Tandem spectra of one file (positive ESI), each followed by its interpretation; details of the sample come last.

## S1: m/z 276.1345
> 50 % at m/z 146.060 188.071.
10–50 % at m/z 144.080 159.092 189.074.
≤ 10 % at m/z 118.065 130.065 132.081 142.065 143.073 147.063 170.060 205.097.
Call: Likely Alanyl-tryptophan, CC(N)C(=O)NC(Cc1c[nH]c2ccccc12)C(=O)O or a close isomer (C14H17N3O3, [M+H]+). (p = 0.71). Eluted at 1.7 min.
Fragment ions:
  205.097: C11H13N2O2+ loss of C3H5NO
  188.071: C11H10NO2+ loss of C3H8N2O
  170.060: C11H8NO+
  159.092: C10H11N2+
  146.060: C9H8NO+
  144.080: C10H10N+
  132.081: C9H10N+
  130.065: C9H8N+
  118.065: C8H8N+
Ranked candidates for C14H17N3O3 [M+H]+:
  Alanyl-tryptophan, CC(N)C(=O)NC(Cc1c[nH]c2ccccc12)C(=O)O (71%)
  something else (29%)

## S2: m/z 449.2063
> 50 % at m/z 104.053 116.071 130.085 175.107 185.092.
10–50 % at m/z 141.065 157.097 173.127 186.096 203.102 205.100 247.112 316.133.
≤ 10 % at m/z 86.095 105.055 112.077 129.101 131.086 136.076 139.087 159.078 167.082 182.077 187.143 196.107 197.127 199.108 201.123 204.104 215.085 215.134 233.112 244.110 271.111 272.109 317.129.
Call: [M+H]+ of C18H32N4O7S; a weak lead is CSCCC(NC(=O)C(NC(=O)C(N)C(C)O)C(C)O)C(=O)N1CCCC1C(=O)O or something close to it. (p = 0.59). Eluted at 2.0 min.
Fragment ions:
  316.133: C13H22N3O4S+
  203.102: C8H15N2O4+
  201.123: C9H17N2O3+
  199.108: C9H15N2O3+
  197.127: C10H17N2O2+
  196.107: C9H14N3O2+
  187.143: C9H19N2O2+
  185.092: C8H13N2O3+
  175.107: C7H15N2O3+
  173.127: C8H17N2O2+
  167.082: C8H11N2O2+
  157.097: C7H13N2O2+
  141.065: C6H9N2O2+
  139.087: C7H11N2O+
  136.076: C8H10NO+
  130.085: C6H12NO2+
  116.071: C5H10NO2+
  112.077: C6H10NO+
  104.053: C4H10NS+
  86.095: C5H12N+
Ranked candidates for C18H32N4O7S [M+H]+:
  CSCCC(NC(=O)C(NC(=O)C(N)C(C)O)C(C)O)C(=O)N1CCCC1C(=O)O (59%)
  something else (41%)

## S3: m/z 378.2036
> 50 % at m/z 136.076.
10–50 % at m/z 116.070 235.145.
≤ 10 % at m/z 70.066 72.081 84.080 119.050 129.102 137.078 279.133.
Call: Likely Tyr-Val-Pro, CC(C)C(NC(=O)C(N)Cc1ccc(O)cc1)C(=O)N1CCCC1C(=O)O or a close isomer (C19H27N3O5, [M+H]+). Class: Carboxylic acids and derivatives. (p = 0.78). Eluted at 1.7 min.
Fragment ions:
  279.133: C14H19N2O4+ loss of C5H9NO
  136.076: C8H10NO+
  116.070: C5H10NO2+
Ranked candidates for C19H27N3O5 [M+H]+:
  Tyr-Val-Pro, CC(C)C(NC(=O)C(N)Cc1ccc(O)cc1)C(=O)N1CCCC1C(=O)O (78%)
  something else (22%)

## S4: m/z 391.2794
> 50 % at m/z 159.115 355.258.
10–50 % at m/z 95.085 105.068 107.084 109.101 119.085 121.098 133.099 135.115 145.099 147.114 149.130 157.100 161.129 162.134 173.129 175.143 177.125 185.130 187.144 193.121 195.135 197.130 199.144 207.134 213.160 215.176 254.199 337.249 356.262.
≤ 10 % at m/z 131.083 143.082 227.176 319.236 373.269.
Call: Best ion formula, uncertain: C24H39O4+. A better scan would help confirm this. (p = 0.83). Eluted at 4.8 min.
Fragment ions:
  373.269: C24H37O3+ loss of H2O
  355.258: C24H35O2+ loss of 2 H2O
  337.249: C24H33O+ loss of 3 H2O
  215.176: C16H23+
  197.130: C15H17+
  193.121: C12H17O2+
  185.130: C14H17+
  159.115: C12H15+
  157.100: C12H13+
  149.130: C11H17+
  145.099: C11H13+
  135.115: C10H15+
  133.099: C10H13+
  131.083: C10H11+
  119.085: C9H11+
  109.101: C8H13+
  107.084: C8H11+
  105.068: C8H9+
  95.085: C7H11+
Ranked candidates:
  CC(CCC(=O)O)C1CCC2C3CC(=O)C4CC(O)CCC4(C)C3CCC12C as [M+H]+ (11%)
  3beta,7beta-Dihydroxychol-5-en-24-oic Acid, CC(CCC(=O)O)C1CCC2C3C(O)C=C4CC(O)CCC4(C)C3CCC12C as [M+H]+ (4%)
  Muricholic acid, CC(CCC(=O)O)C1CCC2C3C(O)C(O)C4CC(O)CCC4(C)C3CCC12C as [M+H-H2O]+ (3%)
  12alpha-hydroxy-3-oxo-5beta-cholan-24-oate, CC(CCC(=O)O)C1CCC2C3CCC4CC(=O)CCC4(C)C3CC(O)C12C as [M+H]+ (3%)
  something else (79%)

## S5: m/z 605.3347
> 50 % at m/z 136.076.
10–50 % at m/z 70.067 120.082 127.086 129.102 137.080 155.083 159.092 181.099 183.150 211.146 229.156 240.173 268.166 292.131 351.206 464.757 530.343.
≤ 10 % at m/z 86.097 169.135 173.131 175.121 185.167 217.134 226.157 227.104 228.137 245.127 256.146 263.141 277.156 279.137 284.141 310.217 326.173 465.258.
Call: Best ion formula, uncertain: C27H49N4O11+. The call may need more than this one scan. (p = 0.57). Eluted at 3.7 min.
Fragment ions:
  530.343: C26H48N3O8+ loss of CHNO3
  351.206: C17H27N4O4+
  310.217: C21H28NO+
  279.137: C19H19O2+
  256.146: C15H18N3O+
  245.127: C14H17N2O2+
  240.173: C17H22N+
  228.137: C15H18NO+
  217.134: C13H17N2O+
  183.150: C10H19N2O+
  175.121: C11H15N2+
  173.131: C13H17+
  169.135: C9H17N2O+
  159.092: C10H11N2+
  155.083: C7H11N2O2+
  136.076: C8H10NO+
  127.086: C6H11N2O+
  86.097: C5H12N+
  70.067: C4H8N+

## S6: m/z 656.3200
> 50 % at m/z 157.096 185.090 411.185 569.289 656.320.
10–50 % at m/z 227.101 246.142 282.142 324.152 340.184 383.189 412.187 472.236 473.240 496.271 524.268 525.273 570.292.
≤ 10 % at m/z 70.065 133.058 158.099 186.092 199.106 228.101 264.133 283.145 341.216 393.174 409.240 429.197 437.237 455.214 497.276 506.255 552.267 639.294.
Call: [M+H]+ of C28H45N7O11; a weak lead is CCC(C)C(NC(=O)C(CCC(=O)O)NC(=O)C1CCCN1C(=O)C1CCCN1C(=O)C(N)CO)C(=O)NC(CC(N)=O)C(=O)O or something close to it. Class: Polypeptides. (p = 0.51). Eluted at 2.4 min.
Fragment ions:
  656.320: C28H46N7O11+ (precursor)
  639.294: C28H43N6O11+ loss of NH3
  569.289: C25H41N6O9+ loss of C3H5NO2
  264.133: C13H18N3O3+
  246.142: C10H20N3O4+
  199.106: C9H15N2O3+
  157.096: C7H13N2O2+
  70.065: C4H8N+
Ranked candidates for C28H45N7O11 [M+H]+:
  CCC(C)C(NC(=O)C(CCC(=O)O)NC(=O)C1CCCN1C(=O)C1CCCN1C(=O)C(N)CO)C(=O)NC(CC(N)=O)C(=O)O (28%)
  something else (72%)

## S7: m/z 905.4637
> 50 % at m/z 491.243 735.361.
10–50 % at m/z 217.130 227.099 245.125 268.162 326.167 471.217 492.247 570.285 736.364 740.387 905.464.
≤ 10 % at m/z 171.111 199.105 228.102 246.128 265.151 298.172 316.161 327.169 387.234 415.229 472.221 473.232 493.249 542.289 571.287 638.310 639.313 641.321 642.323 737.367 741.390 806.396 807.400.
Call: [M+H]+ of C46H64N8O11; a weak lead is CC(NC(=O)C(NC(=O)C(N)Cc1ccccc1)C(C)C)C(=O)N1CCCC1C(=O)NC(Cc1ccccc1)C(=O)N1CCCC1C(=O)NC(CCC(=O)O)C(=O)NC(C(=O)O)C(C)C or something close to it. Class: Carboxylic acids and derivatives. A better scan would help confirm this. (p = 0.51). Eluted at 4.1 min.
Fragment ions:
  905.464: C46H65N8O11+ (precursor)
  806.396: C42H56N5O11+ loss of C4H9N3
Ranked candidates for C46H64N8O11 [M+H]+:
  CC(NC(=O)C(NC(=O)C(N)Cc1ccccc1)C(C)C)C(=O)N1CCCC1C(=O)NC(Cc1ccccc1)C(=O)N1CCCC1C(=O)NC(CCC(=O)O)C(=O)NC(C(=O)O)C(C)C (51%)
  something else (49%)

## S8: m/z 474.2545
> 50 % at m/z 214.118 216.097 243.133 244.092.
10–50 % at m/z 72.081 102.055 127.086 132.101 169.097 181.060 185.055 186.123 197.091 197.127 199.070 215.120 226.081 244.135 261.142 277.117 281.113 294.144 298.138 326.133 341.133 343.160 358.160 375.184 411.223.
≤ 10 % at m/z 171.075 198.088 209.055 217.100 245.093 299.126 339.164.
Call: C20H36N5O8+; most likely C20H35N5O8 as [M+H]+. No structure assigned. A better scan would help confirm this. (p = 0.90). Eluted at 2.2 min.
Fragment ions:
  411.223: C19H31N4O6+ loss of CH5NO2
  375.184: C15H27N4O7+ loss of C5H9NO
  358.160: C15H24N3O7+
  341.133: C15H21N2O7+
  339.164: C15H23N4O5+
  294.144: C14H20N3O4+
  261.142: C11H21N2O5+
  244.092: C9H14N3O5+
  243.133: C11H19N2O4+
  226.081: C9H12N3O4+
  216.097: C8H14N3O4+
  214.118: C9H16N3O3+
  209.055: C9H9N2O4+
  199.070: C8H11N2O4+
  197.127: C10H17N2O2+
  197.091: C9H13N2O3+
  186.123: C8H16N3O2+
  185.055: C7H9N2O4+
  181.060: C8H9N2O3+
  171.075: C7H11N2O3+
  169.097: C8H13N2O2+
  132.101: C6H14NO2+
  127.086: C6H11N2O+
  102.055: C4H8NO2+
  72.081: C4H10N+
Ranked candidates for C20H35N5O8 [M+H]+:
  CC(C)CC(NC(=O)C(CCC(=O)O)NC(=O)C(CC(N)=O)NC(=O)C(N)C(C)C)C(=O)O (in silico) (10%)
  CCC(C)C(NC(=O)C(CCC(=O)O)NC(=O)C(CC(N)=O)NC(=O)C(N)C(C)C)C(=O)O (in silico) (4%)
  something else (86%)

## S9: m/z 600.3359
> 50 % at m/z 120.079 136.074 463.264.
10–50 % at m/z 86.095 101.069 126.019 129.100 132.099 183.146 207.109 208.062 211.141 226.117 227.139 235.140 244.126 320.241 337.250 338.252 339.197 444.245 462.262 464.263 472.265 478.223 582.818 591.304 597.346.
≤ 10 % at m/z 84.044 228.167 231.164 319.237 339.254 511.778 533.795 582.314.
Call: Best ion formula, uncertain: C31H46N5O7+. Another ion of the same compound would help confirm this. (p = 0.65). Eluted at 4.1 min.
Fragment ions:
  339.197: C22H27O3+
  235.140: C8H19N4O4+
  228.167: C11H22N3O2+
  227.139: C11H19N2O3+
  226.117: C10H16N3O3+
  207.109: C6H15N4O4+
  126.019: C5H4NO3+
  86.095: C5H12N+
  84.044: C4H6NO+

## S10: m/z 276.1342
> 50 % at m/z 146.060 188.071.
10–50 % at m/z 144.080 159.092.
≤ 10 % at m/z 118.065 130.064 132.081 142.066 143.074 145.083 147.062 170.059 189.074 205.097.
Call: Likely Alanyl-tryptophan, CC(N)C(=O)NC(Cc1c[nH]c2ccccc12)C(=O)O or a close isomer (C14H17N3O3, [M+H]+). Class: Carboxylic acids and derivatives. (p = 0.71). Eluted at 1.7 min.
Fragment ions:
  205.097: C11H13N2O2+ loss of C3H5NO
  188.071: C11H10NO2+ loss of C3H8N2O
  170.059: C11H8NO+
  159.092: C10H11N2+
  146.060: C9H8NO+
  144.080: C10H10N+
  132.081: C9H10N+
  130.064: C9H8N+
  118.065: C8H8N+
Ranked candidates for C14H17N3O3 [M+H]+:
  Alanyl-tryptophan, CC(N)C(=O)NC(Cc1c[nH]c2ccccc12)C(=O)O (71%)
  something else (29%)

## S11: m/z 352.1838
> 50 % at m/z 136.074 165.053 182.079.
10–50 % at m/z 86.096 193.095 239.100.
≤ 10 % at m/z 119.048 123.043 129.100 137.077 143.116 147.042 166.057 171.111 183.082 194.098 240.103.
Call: [M+H]+ of C17H25N3O5; a weak lead is Leu-Gly-Tyr, CC(C)CC(N)C(=O)NCC(=O)NC(Cc1ccc(O)cc1)C(=O)O or something close to it. Class: Polypeptides. (p = 0.51). Eluted at 2.4 min.
Fragment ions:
  239.100: C11H15N2O4+
  193.095: C10H13N2O2+
  182.079: C9H12NO3+
  171.111: C8H15N2O2+
  143.116: C7H15N2O+
  136.074: C8H10NO+
  123.043: C7H7O2+
  119.048: C8H7O+
  86.096: C5H12N+
Ranked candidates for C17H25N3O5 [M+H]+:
  Leu-Gly-Tyr, CC(C)CC(N)C(=O)NCC(=O)NC(Cc1ccc(O)cc1)C(=O)O (51%)
  Ile-Gly-Tyr, CCC(C)C(N)C(=O)NCC(=O)NC(Cc1ccc(O)cc1)C(=O)O (7%)
  Gly-Leu-Tyr, CC(C)CC(NC(=O)CN)C(=O)NC(Cc1ccc(O)cc1)C(=O)O (4%)
  something else (38%)

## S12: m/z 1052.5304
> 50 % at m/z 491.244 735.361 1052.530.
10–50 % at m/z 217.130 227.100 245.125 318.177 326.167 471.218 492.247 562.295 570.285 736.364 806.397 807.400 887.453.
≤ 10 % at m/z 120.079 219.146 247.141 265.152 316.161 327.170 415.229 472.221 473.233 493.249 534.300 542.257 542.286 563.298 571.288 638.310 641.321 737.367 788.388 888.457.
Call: [M+H]+ of C55H73N9O12; a weak lead is CC(NC(=O)C(NC(=O)C(N)Cc1ccccc1)C(C)C)C(=O)N1CCCC1C(=O)NC(Cc1ccccc1)C(=O)N1CCCC1C(=O)NC(CCC(=O)O)C(=O)NC(C(=O)NC(Cc1ccccc1)C(=O)O)C(C)C or something close to it. Class: Carboxylic acids and derivatives. A better scan would help confirm this. (p = 0.56). Eluted at 4.4 min.
Ranked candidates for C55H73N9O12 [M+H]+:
  CC(NC(=O)C(NC(=O)C(N)Cc1ccccc1)C(C)C)C(=O)N1CCCC1C(=O)NC(Cc1ccccc1)C(=O)N1CCCC1C(=O)NC(CCC(=O)O)C(=O)NC(C(=O)NC(Cc1ccccc1)C(=O)O)C(C)C (56%)
  something else (44%)

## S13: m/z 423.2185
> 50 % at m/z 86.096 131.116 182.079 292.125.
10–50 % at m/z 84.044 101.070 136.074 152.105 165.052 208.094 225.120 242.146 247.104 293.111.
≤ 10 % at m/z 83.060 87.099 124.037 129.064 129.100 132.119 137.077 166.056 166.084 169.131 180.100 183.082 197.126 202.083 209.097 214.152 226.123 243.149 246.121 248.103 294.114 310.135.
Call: [M+H]+ of C20H30N4O6; a weak lead is Leu-Gln-Tyr, CC(C)CC(N)C(=O)NC(CCC(N)=O)C(=O)NC(Cc1ccc(O)cc1)C(=O)O or something close to it. Class: Polypeptides. (p = 0.52). Eluted at 2.5 min.
Fragment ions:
  310.135: C14H20N3O5+
  293.111: C14H17N2O5+
  292.125: C14H18N3O4+
  248.103: C12H14N3O3+
  242.146: C11H20N3O3+
  214.152: C10H20N3O2+
  131.116: C6H15N2O+
  101.070: C4H9N2O+
  86.096: C5H12N+
  84.044: C4H6NO+
  83.060: C4H7N2+
Ranked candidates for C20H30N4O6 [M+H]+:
  Leu-Gln-Tyr, CC(C)CC(N)C(=O)NC(CCC(N)=O)C(=O)NC(Cc1ccc(O)cc1)C(=O)O (41%)
  Ile-Gln-Tyr, CCC(C)C(N)C(=O)NC(CCC(N)=O)C(=O)NC(Cc1ccc(O)cc1)C(=O)O (16%)
  something else (43%)

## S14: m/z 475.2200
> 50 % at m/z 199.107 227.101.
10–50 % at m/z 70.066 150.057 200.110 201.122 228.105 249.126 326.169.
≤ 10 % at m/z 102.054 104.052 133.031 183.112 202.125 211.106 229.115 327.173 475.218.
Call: C20H35N4O7S+; most likely C20H34N4O7S as [M+H]+. No structure assigned. Class: Polypeptides. A better scan would help confirm this. (p = 0.93). Eluted at 2.3 min.
Fragment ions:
  475.218: C20H35N4O7S+ (precursor)
  227.101: C10H15N2O4+
  201.122: C9H17N2O3+
  199.107: C9H15N2O3+
  183.112: C9H15N2O2+
  150.057: C5H12NO2S+
  70.066: C4H8N+
Ranked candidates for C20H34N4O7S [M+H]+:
  CSCCC(NC(=O)C(NC(=O)C(CCC(=O)O)NC(=O)C1CCCN1)C(C)C)C(=O)O (in silico) (20%)
  something else (80%)

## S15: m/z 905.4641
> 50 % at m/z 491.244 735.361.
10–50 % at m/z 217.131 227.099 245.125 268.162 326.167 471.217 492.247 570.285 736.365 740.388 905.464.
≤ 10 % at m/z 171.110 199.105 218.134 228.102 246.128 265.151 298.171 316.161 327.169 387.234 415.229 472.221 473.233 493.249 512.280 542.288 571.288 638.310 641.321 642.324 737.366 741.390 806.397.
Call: C46H65N8O11+; most likely C46H64N8O11 as [M+H]+. No structure assigned. A better scan would help confirm this. (p = 0.71). Eluted at 4.1 min.
Fragment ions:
  905.464: C46H65N8O11+ (precursor)
  298.171: C9H24N5O6+
Ranked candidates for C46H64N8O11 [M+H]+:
  CC(NC(=O)C(NC(=O)C(N)Cc1ccccc1)C(C)C)C(=O)N1CCCC1C(=O)NC(Cc1ccccc1)C(=O)N1CCCC1C(=O)NC(CCC(=O)O)C(=O)NC(C(=O)O)C(C)C (40%)
  something else (60%)

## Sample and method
Sample origin: Mus musculus
Instrument: impact
Method: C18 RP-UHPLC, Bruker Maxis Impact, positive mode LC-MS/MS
Tags: GNPS, Metabolomics, mus musculus
